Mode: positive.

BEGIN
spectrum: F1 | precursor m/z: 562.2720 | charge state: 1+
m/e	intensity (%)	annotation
70.0655	45	C4H8N+
72.0811	22	C4H10N+
84.0810	12	C5H10N+
86.0965	100	C5H12N+
116.0709	7	C5H10NO2+
120.0811	29	C8H10N+
129.1025	12	C6H13N2O+
136.0766	11	C8H10NO+
159.0917	10	C10H11N2+
163.0974	6
442.2314	25
514.9019	7
516.9850	7
537.4338	8
END
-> Best ion formula, uncertain: C23H40N5O11+. This spectrum alone may not be enough to confirm it. It comes off at 3.2 min.

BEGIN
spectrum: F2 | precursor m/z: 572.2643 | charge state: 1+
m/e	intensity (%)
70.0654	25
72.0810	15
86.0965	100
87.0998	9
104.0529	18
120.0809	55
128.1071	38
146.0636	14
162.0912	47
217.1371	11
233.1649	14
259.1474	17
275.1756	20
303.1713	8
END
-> Formula candidates: C26H42N3O9S+, score 0.35. Fragments with one fitting formula: 128.1071 C7H14NO+, 120.0809 C8H10N+, 86.0965 C5H12N+, 72.0810 C4H10N+, 70.0654 C4H8N+. Commonly read as 120.0809 (phenylalanine immonium), 86.0965 (leucine or isoleucine immonium), 70.0654 (proline immonium), though other structures fit. It comes off at 3.2 min.

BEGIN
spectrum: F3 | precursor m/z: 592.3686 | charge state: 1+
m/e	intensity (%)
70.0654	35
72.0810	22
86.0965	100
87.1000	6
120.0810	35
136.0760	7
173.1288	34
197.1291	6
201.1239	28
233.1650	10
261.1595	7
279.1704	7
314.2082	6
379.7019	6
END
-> Fragments with one fitting formula: 173.1288 C8H17N2O2+, 136.0760 C8H10NO+, 120.0810 C8H10N+, 86.0965 C5H12N+, 72.0810 C4H10N+, 70.0654 C4H8N+. Commonly read as 120.0810 (phenylalanine immonium), 86.0965 (leucine or isoleucine immonium), 70.0654 (proline immonium), though other structures fit. It comes off at 3.3 min.

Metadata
Acquired on: Q Exactive
Sample metadata: run type: blank
Title: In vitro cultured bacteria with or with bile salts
Tags: Bile acids, Mono-culture
